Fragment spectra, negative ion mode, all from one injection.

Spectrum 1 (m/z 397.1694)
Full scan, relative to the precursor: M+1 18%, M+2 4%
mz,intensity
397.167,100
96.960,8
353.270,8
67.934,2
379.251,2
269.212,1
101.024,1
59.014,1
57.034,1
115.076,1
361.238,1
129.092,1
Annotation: Ion formula probably C18H30NaO6S-. Another ion of the same compound would help confirm this. Eluted at 727 s. Energy setting: 30.

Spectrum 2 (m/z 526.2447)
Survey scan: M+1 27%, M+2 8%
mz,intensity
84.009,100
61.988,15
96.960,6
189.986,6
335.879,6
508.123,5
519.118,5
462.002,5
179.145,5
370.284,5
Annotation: Candidate ion formulas, none certain: C21H40N3O10S- (score 0.50, explains 71%). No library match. Eluted at 727 s. Energy setting: 30.

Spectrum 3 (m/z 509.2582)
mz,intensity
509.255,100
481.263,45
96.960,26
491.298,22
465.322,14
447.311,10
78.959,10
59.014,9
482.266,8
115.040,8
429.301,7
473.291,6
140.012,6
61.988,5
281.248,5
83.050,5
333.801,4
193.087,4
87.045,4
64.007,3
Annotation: Losses from the precursor: CO to 481.263. No formula scored well. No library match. The spectrum may be mixed. Eluted at 729 s. Energy setting: 30.

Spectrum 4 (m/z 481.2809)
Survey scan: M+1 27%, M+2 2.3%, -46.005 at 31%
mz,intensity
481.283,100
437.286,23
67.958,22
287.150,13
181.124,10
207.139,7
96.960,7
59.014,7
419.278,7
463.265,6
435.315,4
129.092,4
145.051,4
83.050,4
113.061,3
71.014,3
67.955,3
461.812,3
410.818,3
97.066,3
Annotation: Ion formula C26H41O8-; adduct and structure open. Another ion of the same compound would help confirm this. Eluted at 730 s. Energy setting: 30.

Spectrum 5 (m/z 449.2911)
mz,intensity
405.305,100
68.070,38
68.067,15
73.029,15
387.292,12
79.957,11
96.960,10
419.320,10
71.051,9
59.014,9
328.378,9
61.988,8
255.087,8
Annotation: Ion formula probably C26H41O6-. The spectrum may be mixed. Eluted at 731 s. Energy setting: 30.

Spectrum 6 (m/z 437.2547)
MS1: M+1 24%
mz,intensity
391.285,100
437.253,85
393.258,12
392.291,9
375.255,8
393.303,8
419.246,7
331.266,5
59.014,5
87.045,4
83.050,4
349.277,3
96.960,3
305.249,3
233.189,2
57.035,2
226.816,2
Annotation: Ion formula probably C24H37O7-. Eluted at 731 s. Energy setting: 30.

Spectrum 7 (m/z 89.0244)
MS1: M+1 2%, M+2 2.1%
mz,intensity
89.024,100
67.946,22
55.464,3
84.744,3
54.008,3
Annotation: Ion formula C3H5O3-; adduct and structure open. This scan alone may not settle the call. Eluted at 732 s. Energy setting: 30.

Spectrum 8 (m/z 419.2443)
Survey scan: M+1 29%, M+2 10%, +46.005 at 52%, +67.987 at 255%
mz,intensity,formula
333.208,100,C20H29O4-
377.270,98,
59.014,19,C2H3O2-
83.050,16,C5H7O-
113.097,15,C7H13O-
334.213,14,
57.035,13,C3H5O-
333.244,10,C21H33O3-
73.029,10,C3H5O2-
378.274,10,
359.262,9,
403.249,8,
71.014,8,C3H3O2-
115.040,8,C5H7O3-
109.065,8,C7H9O-
407.319,8,
101.024,7,C4H5O3-
61.988,7,
294.758,7,
78.109,6,
87.045,6,C4H7O2-
71.915,6,
Annotation: Ion formula probably C24H35O6-. Estimated probability 0.87. Eluted at 734 s. Energy setting: 30.

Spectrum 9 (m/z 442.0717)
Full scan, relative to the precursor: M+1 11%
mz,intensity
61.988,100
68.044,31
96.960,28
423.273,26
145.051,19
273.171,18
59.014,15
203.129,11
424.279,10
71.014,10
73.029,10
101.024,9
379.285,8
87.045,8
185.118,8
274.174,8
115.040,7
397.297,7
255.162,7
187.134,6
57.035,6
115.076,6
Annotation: No formula scored well. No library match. Eluted at 734 s. Energy setting: 30.

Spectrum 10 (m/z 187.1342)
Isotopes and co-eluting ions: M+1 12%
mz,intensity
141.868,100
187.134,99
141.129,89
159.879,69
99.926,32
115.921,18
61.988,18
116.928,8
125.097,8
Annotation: Losses from the precursor: CH2O2 to 141.129. No formula scored well. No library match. Eluted at 735 s. Energy setting: 30.

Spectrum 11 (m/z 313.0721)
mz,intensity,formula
121.029,100,C7H5O2-
313.072,29,precursor
195.140,6,
295.228,6,
225.056,5,C14H9O3-
169.946,5,
64.002,5,
Annotation: Ion formula probably C17H13O6-. Estimated probability 0.89. The spectrum may be mixed. Eluted at 735 s. Energy setting: 30.

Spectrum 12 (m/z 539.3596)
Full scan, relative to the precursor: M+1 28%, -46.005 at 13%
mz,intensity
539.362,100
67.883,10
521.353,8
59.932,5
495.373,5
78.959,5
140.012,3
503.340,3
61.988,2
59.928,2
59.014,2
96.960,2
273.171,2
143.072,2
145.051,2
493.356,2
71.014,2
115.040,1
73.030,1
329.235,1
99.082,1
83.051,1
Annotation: No formula scored well. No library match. Eluted at 736 s. Energy setting: 30.

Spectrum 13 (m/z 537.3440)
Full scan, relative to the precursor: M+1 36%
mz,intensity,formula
537.344,100,precursor
519.334,9,C30H47O7-
493.354,5,C29H49O6-
78.959,5,
140.012,5,C6H4O4-•
96.960,2,
143.071,2,C7H11O3-
501.327,2,
109.066,2,C7H9O-
71.014,1,C3H3O2-
191.995,1,
97.112,1,
99.082,1,C6H11O-
165.887,1,
62.019,1,
59.014,1,C2H3O2-
Annotation: Ion formula probably C30H49O8-. Estimated probability 0.64. Eluted at 736 s. Energy setting: 30.

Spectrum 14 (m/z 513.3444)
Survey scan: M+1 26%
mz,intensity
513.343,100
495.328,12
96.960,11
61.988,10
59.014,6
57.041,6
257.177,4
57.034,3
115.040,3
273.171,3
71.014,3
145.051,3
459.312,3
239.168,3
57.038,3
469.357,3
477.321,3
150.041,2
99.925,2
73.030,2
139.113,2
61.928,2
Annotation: Ion formula probably C28H49O8-. Another ion of the same compound would help confirm this. Eluted at 737 s. Energy setting: 30.

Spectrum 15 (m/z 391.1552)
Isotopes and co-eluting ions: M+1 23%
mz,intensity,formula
391.156,100,precursor
285.113,99,C17H17O4-
243.102,58,C15H15O3-
93.035,8,C6H5O-
68.047,8,
347.225,7,
297.113,6,C18H17O4-
119.050,5,C8H7O-
286.117,4,
303.234,4,
244.106,3,
Annotation: Likely formula C24H24O5 ([M-H]-, ion C24H23O5-). Estimated probability 0.81. Eluted at 737 s. Energy setting: 30.
Structure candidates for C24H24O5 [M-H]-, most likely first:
- anguvetin, COc1c(C)c(O)c(Cc2ccccc2O)c(O)c1C(=O)CCc1ccccc1 28%
- COc1cc(OC)c(C(=O)CCc2ccccc2)c(O)c1Cc1ccccc1O 12%
- COc1c(Cc2ccccc2O)c(O)c(C)c(O)c1C(=O)CCc1ccccc1 11%
- something else 49%

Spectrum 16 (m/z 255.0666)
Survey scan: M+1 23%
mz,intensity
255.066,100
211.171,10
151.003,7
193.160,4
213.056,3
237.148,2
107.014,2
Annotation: Ion formula C15H11O4-; adduct and structure open. Eluted at 737 s. Energy setting: 30.

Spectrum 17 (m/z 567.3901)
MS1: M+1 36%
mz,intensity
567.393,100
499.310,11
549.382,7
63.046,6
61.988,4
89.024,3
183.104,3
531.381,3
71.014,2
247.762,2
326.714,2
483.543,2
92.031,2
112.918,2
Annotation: No formula scored well. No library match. Eluted at 738 s. Energy setting: 30.

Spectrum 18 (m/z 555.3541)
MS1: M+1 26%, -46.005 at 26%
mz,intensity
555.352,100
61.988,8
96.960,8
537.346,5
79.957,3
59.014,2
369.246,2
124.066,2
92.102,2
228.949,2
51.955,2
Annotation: Ion formula probably C30H51O9-. Another ion of the same compound would help confirm this. Eluted at 738 s. Energy setting: 30.

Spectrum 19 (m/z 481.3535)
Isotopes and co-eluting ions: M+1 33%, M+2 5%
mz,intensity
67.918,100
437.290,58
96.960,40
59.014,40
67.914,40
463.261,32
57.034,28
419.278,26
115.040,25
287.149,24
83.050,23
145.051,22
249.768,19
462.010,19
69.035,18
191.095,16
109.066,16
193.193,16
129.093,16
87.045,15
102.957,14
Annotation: No formula scored well. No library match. Eluted at 739 s. Energy setting: 30.

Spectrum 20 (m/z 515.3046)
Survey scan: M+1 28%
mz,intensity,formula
515.306,100,precursor
96.960,6,HO4S-
80.965,2,HO3S-
61.988,2,
79.957,1,
150.069,1,C9H10O2-•
435.312,1,C26H43O5-
162.069,1,
255.197,1,C15H27O3-
179.108,1,C11H15O2-
Annotation: Ion formula C27H47O7S-; adduct and structure open. Class: Steroids and steroid derivatives. This scan alone may not settle the call. Estimated probability 0.94. Eluted at 739 s. Energy setting: 30.

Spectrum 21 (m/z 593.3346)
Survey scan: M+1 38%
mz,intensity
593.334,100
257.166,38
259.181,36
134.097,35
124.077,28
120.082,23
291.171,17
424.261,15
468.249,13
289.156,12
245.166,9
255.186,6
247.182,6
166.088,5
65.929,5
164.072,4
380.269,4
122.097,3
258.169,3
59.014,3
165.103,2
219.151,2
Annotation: Candidate ion formulas, none certain: C33H45N4O6- (score 0.15, explains 97%). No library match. Eluted at 739 s. Energy setting: 30.

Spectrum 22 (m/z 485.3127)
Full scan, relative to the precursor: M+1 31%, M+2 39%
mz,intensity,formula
485.311,100,precursor
67.923,14,
467.300,8,C26H43O7-
417.265,5,C25H37O5-
61.988,5,
53.926,5,
441.320,5,C25H45O6-
227.128,5,C12H19O4-
209.154,3,C13H21O2-
423.313,3,C25H43O5-
237.151,3,
157.123,3,C9H17O2-
115.039,3,C5H7O3-
235.135,2,
171.103,2,C9H15O3-
83.079,2,
53.923,2,
231.160,2,C12H23O4-
253.146,2,C14H21O4-
97.007,2,
Annotation: Ion formula probably C26H45O8-. Another ion of the same compound would help confirm this. Estimated probability 0.57. Eluted at 740 s. Energy setting: 30.

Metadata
Acquired on: Thermo Scientific Q Exactive Plus
